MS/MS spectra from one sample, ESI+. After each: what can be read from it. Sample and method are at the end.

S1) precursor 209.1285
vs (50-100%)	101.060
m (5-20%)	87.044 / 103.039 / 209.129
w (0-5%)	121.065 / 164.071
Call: Best ion formula, uncertain: C11H17N2O2+. (p = 0.58). It comes off at 0.5 min.
Assigned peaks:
  m/z 209.129 precursor
  m/z 164.071 C9H10NO2+ (C2H7N lost)
  m/z 121.065 C8H9O+ (C3H8N2O lost)
  m/z 101.060 C5H9O2+
  m/z 87.044 C4H7O2+

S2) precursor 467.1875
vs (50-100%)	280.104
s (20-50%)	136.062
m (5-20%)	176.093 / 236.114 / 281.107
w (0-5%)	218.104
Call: No formula scored well. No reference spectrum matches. It comes off at 0.4 min.

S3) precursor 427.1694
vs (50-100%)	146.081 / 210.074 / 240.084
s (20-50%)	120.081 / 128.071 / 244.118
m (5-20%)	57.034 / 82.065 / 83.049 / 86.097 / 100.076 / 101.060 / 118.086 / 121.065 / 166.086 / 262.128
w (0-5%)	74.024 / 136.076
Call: By mass alone: 146.081 C6H12NO3+, 128.071 C6H10NO2+, 121.065 C8H9O+, 120.081 C8H10N+, 118.086 C5H12NO2+, 101.060 C5H9O2+, 100.076 C5H10NO+, 86.097 C5H12N+, 83.049 C5H7O+, 82.065 C5H8N+, 57.034 C3H5O+. Commonly read as 120.081 (phenylalanine immonium), though other structures fit. Candidate ion formulas, none certain: C19H27N2O9+ (score 0.17, explains 98%). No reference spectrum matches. It comes off at 0.4 min.

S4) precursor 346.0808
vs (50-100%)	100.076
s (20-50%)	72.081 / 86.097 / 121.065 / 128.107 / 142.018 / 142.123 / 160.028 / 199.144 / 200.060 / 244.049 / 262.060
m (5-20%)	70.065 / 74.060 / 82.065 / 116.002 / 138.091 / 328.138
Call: By mass alone: 142.123 C8H16NO+, 138.091 C8H12NO+, 128.107 C7H14NO+, 121.065 C8H9O+, 100.076 C5H10NO+, 86.097 C5H12N+, 82.065 C5H8N+, 74.060 C3H8NO+, 72.081 C4H10N+, 70.065 C4H8N+. Commonly read as 86.097 (leucine or isoleucine immonium), though other structures fit. Candidate ion formulas, none certain: C10H22NO8P2+ (score 0.39, explains 86%). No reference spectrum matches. It comes off at 0.4 min.

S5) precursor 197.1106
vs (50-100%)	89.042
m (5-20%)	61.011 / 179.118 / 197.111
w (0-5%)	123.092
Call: Ion C10H17N2S+, likely [M+H]+ of C10H16N2S; structure open. (p = 0.73). It comes off at 0.6 min.
Assigned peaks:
  m/z 197.111 precursor
  m/z 123.092 C7H11N2+ (C3H6S lost)
  m/z 89.042 C4H9S+
  m/z 61.011 C2H5S+

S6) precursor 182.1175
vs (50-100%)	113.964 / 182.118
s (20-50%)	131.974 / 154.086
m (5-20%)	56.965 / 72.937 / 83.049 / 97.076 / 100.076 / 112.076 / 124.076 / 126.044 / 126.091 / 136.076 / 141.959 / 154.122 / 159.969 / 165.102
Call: Ion C10H16NO2+, likely [M+H]+ of C10H15NO2; structure open. It comes off at 0.5 min.

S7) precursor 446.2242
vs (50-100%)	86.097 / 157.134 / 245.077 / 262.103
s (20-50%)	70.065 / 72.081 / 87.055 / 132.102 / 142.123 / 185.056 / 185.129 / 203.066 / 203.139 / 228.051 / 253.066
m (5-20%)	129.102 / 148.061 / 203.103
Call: By mass alone: 157.134 C8H17N2O+, 142.123 C8H16NO+, 132.102 C6H14NO2+, 129.102 C6H13N2O+, 87.055 C3H7N2O+, 86.097 C5H12N+, 72.081 C4H10N+, 70.065 C4H8N+. Commonly read as 86.097 (leucine or isoleucine immonium), 70.065 (proline immonium), though other structures fit. No formula scored well. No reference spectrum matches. It comes off at 0.5 min.

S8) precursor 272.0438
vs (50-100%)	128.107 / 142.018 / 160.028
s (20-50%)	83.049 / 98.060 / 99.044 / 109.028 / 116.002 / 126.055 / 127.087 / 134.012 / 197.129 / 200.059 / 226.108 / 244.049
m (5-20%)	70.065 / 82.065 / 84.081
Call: Losses from the precursor: CO to 244.049. By mass alone: 126.055 C6H8NO2+, 109.028 C6H5O2+, 99.044 C5H7O2+, 98.060 C5H8NO+, 84.081 C5H10N+, 83.049 C5H7O+, 82.065 C5H8N+, 70.065 C4H8N+. Commonly read as 84.081 (lysine or pipecolate immonium), 70.065 (proline immonium), though other structures fit. Candidate ion formulas, none certain: C7H16NO6P2+ (score 0.08, explains 82%). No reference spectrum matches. It comes off at 0.4 min.

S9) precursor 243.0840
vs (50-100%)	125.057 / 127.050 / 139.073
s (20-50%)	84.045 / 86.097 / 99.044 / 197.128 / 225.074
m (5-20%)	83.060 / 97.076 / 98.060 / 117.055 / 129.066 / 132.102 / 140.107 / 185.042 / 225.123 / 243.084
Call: Losses from the precursor: H2O to 225.074. Candidate ion formulas, none certain: C7H11N6O4+ (score 0.53, explains 74%). Top candidate: [M+H]+ of C7H10N6O4. Under C7H11N6O4+: fragment formulas: 225.074 C7H9N6O3+, 129.066 C5H9N2O2+, 127.050 C5H7N2O2+, 97.076 C5H9N2+, 84.045 C4H6NO+, 83.060 C4H7N2+. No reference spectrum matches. It comes off at 0.5 min.

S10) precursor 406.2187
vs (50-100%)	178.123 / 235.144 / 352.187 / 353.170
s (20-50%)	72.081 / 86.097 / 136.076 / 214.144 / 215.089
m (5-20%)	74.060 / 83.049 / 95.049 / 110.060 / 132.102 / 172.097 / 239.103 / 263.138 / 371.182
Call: Losses from the precursor: H2O + NH3 to 371.182, 3 H2O to 352.187. By mass alone: 172.097 C8H14NO3+, 136.076 C8H10NO+, 132.102 C6H14NO2+, 110.060 C6H8NO+, 95.049 C6H7O+, 86.097 C5H12N+, 83.049 C5H7O+, 74.060 C3H8NO+, 72.081 C4H10N+. Commonly read as 136.076 (tyrosine immonium), 86.097 (leucine or isoleucine immonium), though other structures fit. No formula scored well. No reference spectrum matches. It comes off at 0.5 min.

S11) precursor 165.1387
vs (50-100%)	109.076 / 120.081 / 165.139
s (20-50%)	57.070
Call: Ion C10H17N2+, likely [M+H]+ of C10H16N2; structure open. (p = 0.71). It comes off at 0.6 min.
Assigned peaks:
  m/z 165.139 precursor
  m/z 120.081 C8H10N+ (C2H7N lost)
  m/z 109.076 C6H9N2+ (C4H8 lost)
  m/z 57.070 C4H9+

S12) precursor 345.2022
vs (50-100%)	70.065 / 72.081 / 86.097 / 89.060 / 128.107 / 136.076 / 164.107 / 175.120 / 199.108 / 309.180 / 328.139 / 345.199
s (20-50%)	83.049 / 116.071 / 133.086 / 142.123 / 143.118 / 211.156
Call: Losses from the precursor: C8H13NO5 to 142.123. By mass alone: 164.107 C10H14NO+, 143.118 C7H15N2O+, 142.123 C8H16NO+, 136.076 C8H10NO+, 128.107 C7H14NO+, 116.071 C5H10NO2+, 89.060 C4H9O2+, 86.097 C5H12N+, 83.049 C5H7O+, 72.081 C4H10N+, 70.065 C4H8N+. Commonly read as 136.076 (tyrosine immonium), 89.060 (polyethylene glycol unit), 86.097 (leucine or isoleucine immonium), though other structures fit. No formula scored well. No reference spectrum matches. It comes off at 0.6 min.

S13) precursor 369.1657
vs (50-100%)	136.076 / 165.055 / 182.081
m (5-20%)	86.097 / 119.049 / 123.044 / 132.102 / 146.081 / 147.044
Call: Best ion formula, uncertain: C17H25N2O7+. Likely class: Carboxylic acids and derivatives. (p = 0.67). It comes off at 0.4 min.
Assigned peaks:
  m/z 182.081 C9H12NO3+
  m/z 165.055 C9H9O3+
  m/z 147.044 C9H7O2+
  m/z 146.081 C6H12NO3+
  m/z 136.076 C8H10NO+
  m/z 132.102 C6H14NO2+
  m/z 123.044 C7H7O2+
  m/z 119.049 C8H7O+
  m/z 86.097 C5H12N+

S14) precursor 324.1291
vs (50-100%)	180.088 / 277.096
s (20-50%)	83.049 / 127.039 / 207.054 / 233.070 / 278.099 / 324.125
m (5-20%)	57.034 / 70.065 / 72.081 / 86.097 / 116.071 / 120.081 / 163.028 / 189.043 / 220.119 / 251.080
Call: By mass alone: 127.039 C6H7O3+, 120.081 C8H10N+, 116.071 C5H10NO2+, 86.097 C5H12N+, 83.049 C5H7O+, 72.081 C4H10N+, 70.065 C4H8N+, 57.034 C3H5O+. Commonly read as 86.097 (leucine or isoleucine immonium), though other structures fit. No formula scored well. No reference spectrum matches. It comes off at 0.6 min.

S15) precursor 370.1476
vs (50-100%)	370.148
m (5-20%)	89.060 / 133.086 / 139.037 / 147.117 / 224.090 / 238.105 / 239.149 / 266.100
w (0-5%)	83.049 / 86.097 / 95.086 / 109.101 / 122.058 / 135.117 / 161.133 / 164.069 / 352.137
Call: Best ion formula, uncertain: C15H25NNaO8+. Another ion of the same compound would help confirm this. (p = 0.72). It comes off at 0.6 min.
Assigned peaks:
  m/z 370.148 precursor
  m/z 352.137 C15H23NNaO7+ (H2O lost)
  m/z 266.100 C11H17NNaO5+
  m/z 239.149 C10H23O6+
  m/z 238.105 C10H17NNaO4+
  m/z 224.090 C9H15NNaO4+
  m/z 164.069 C7H11NNaO2+
  m/z 161.133 C12H17+
  m/z 147.117 C11H15+
  m/z 139.037 C5H8NaO3+
  m/z 135.117 C10H15+
  m/z 122.058 C5H9NNaO+
  m/z 109.101 C8H13+
  m/z 95.086 C7H11+
  m/z 89.060 C4H9O2+
  m/z 86.097 C5H12N+
  m/z 83.049 C5H7O+

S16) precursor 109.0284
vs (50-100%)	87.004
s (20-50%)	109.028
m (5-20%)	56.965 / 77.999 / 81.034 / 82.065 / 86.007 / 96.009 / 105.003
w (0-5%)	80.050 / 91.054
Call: Best ion formula, uncertain: C6H5O2+. Possibly formed in the source. Much of the strong signal is not assigned to this ion. It comes off at 0.6 min.

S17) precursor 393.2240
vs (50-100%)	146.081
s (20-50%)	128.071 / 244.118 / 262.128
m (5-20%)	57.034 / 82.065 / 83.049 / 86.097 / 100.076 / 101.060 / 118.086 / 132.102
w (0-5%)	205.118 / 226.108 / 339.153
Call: By mass alone: 146.081 C6H12NO3+, 132.102 C6H14NO2+, 128.071 C6H10NO2+, 118.086 C5H12NO2+, 101.060 C5H9O2+, 100.076 C5H10NO+, 86.097 C5H12N+, 83.049 C5H7O+, 82.065 C5H8N+, 57.034 C3H5O+. No formula scored well. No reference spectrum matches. It comes off at 0.4 min.

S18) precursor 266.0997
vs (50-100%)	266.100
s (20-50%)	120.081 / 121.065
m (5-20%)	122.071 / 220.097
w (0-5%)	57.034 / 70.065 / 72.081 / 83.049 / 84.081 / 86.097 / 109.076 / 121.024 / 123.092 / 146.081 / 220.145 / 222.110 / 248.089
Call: Losses from the precursor: CO2 to 222.110. By mass alone: 146.081 C6H12NO3+, 123.092 C7H11N2+, 121.065 C8H9O+, 120.081 C8H10N+, 109.076 C6H9N2+, 86.097 C5H12N+, 84.081 C5H10N+, 83.049 C5H7O+, 72.081 C4H10N+, 70.065 C4H8N+, 57.034 C3H5O+. Commonly read as 120.081 (phenylalanine immonium), though other structures fit. Candidate ion formulas, none certain: C11H17NNaO5+ (score 0.10, explains 69%). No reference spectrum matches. It comes off at 0.5 min.

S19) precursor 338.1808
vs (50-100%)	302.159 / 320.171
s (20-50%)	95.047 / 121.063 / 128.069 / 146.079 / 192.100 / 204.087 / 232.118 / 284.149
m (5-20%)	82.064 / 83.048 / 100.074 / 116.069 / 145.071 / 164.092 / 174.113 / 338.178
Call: Ion C14H28NO8+, likely [M+H]+ of C14H27NO8; structure open. Likely class: Carboxylic acids and derivatives. This scan alone may not settle the call. (p = 0.91). It comes off at 0.5 min.
Assigned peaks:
  m/z 338.178 precursor
  m/z 320.171 C14H26NO7+ (H2O lost)
  m/z 302.159 C14H24NO6+ (2 H2O lost)
  m/z 284.149 C14H22NO5+ (3 H2O lost)
  m/z 232.118 C10H18NO5+
  m/z 204.087 C8H14NO5+
  m/z 174.113 C8H16NO3+
  m/z 164.092 C6H14NO4+

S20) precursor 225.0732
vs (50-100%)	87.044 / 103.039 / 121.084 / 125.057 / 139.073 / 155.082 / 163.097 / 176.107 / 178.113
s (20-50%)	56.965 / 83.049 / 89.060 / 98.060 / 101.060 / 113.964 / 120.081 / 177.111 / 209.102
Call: Losses from the precursor: C3H2O3 to 139.073. By mass alone: 155.082 C7H11N2O2+, 120.081 C8H10N+, 103.039 C4H7O3+, 101.060 C5H9O2+, 89.060 C4H9O2+, 87.044 C4H7O2+, 83.049 C5H7O+. Commonly read as 120.081 (phenylalanine immonium), 89.060 (polyethylene glycol unit), though other structures fit. No formula scored well. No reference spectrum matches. It comes off at 0.6 min.

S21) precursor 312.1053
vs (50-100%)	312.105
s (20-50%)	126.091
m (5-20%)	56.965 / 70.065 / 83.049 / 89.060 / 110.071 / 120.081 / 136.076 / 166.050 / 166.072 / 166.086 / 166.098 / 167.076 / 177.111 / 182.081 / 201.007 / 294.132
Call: By mass alone: 136.076 C8H10NO+, 126.091 C7H12NO+, 120.081 C8H10N+, 89.060 C4H9O2+, 83.049 C5H7O+, 70.065 C4H8N+. Commonly read as 136.076 (tyrosine immonium), 120.081 (phenylalanine immonium), 89.060 (polyethylene glycol unit), though other structures fit. No formula scored well. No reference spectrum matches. It comes off at 0.5 min.

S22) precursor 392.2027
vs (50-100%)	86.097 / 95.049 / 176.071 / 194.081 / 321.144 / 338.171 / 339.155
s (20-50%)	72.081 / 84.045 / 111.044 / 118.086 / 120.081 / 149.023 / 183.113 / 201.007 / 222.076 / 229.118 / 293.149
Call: Losses from the precursor: 3 H2O to 338.171. By mass alone: 120.081 C8H10N+, 118.086 C5H12NO2+, 111.044 C6H7O2+, 95.049 C6H7O+, 86.097 C5H12N+, 84.045 C4H6NO+, 72.081 C4H10N+. Commonly read as 120.081 (phenylalanine immonium), 86.097 (leucine or isoleucine immonium), 84.045 (glutamate or glutamine fragment), though other structures fit. Candidate ion formulas, none certain: C16H30N3O8+ (score 0.31, explains 91%). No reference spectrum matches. It comes off at 0.5 min.

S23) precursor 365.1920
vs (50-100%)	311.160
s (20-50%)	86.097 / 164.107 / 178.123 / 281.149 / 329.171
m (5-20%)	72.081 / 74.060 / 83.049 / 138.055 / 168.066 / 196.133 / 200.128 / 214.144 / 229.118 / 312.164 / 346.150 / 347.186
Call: Best ion formula, uncertain: C15H29N2O8+. (p = 0.63). It comes off at 0.4 min.
Assigned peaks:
  m/z 329.171 C15H25N2O6+ (2 H2O lost)
  m/z 311.160 C15H23N2O5+ (3 H2O lost)
  m/z 281.149 C14H21N2O4+ (CH8O4 lost)
  m/z 229.118 C10H17N2O4+
  m/z 214.144 C11H20NO3+
  m/z 200.128 C10H18NO3+
  m/z 196.133 C11H18NO2+
  m/z 178.123 C11H16NO+
  m/z 168.066 C8H10NO3+
  m/z 164.107 C10H14NO+
  m/z 138.055 C7H8NO2+
  m/z 86.097 C5H12N+
  m/z 83.049 C5H7O+
  m/z 74.060 C3H8NO+
  m/z 72.081 C4H10N+

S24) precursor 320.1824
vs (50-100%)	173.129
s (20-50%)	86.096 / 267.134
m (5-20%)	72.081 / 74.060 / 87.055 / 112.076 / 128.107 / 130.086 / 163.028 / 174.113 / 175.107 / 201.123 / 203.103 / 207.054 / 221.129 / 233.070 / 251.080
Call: Ion C13H26N3O6+, likely [M+H]+ of C13H25N3O6; structure open. This scan alone may not settle the call. (p = 0.73). It comes off at 0.5 min.
Assigned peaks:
  m/z 267.134 C13H19N2O4+ (2 H2O + NH3 lost)
  m/z 221.129 C12H17N2O2+ (CH9NO4 lost)
  m/z 203.103 C8H15N2O4+
  m/z 201.123 C9H17N2O3+
  m/z 175.107 C7H15N2O3+
  m/z 174.113 C8H16NO3+
  m/z 173.129 C8H17N2O2+
  m/z 130.086 C6H12NO2+
  m/z 128.107 C7H14NO+
  m/z 112.076 C6H10NO+
  m/z 87.055 C3H7N2O+
  m/z 86.096 C5H12N+
  m/z 74.060 C3H8NO+
  m/z 72.081 C4H10N+

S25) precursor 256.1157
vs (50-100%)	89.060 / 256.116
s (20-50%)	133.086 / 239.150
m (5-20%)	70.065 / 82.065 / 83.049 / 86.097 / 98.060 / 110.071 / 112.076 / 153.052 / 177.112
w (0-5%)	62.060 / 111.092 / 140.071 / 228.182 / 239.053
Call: Ion C10H19NNaO5+, likely [M+Na]+ of C10H19NO5; structure open. Likely class: Carboxylic acids and derivatives. Another ion of the same compound would help confirm this. (p = 0.87). It comes off at 0.5 min.
Assigned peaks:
  m/z 256.116 precursor
  m/z 177.112 C8H17O4+ (C2H2NNaO lost)
  m/z 153.052 C6H10NaO3+
  m/z 140.071 C7H10NO2+
  m/z 112.076 C6H10NO+
  m/z 98.060 C5H8NO+
  m/z 89.060 C4H9O2+
  m/z 86.097 C5H12N+
  m/z 83.049 C5H7O+
  m/z 82.065 C5H8N+
  m/z 70.065 C4H8N+
  m/z 62.060 C2H8NO+

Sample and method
Organism: Homo sapiens
MS platform: Q Exactive
Study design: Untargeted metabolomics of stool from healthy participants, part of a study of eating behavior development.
Method: C18 RP-UHPLC, Q Exactive, positive mode
Clinical group: healthy
Material: stool
Extract: ethanol-water (9:1)
Title: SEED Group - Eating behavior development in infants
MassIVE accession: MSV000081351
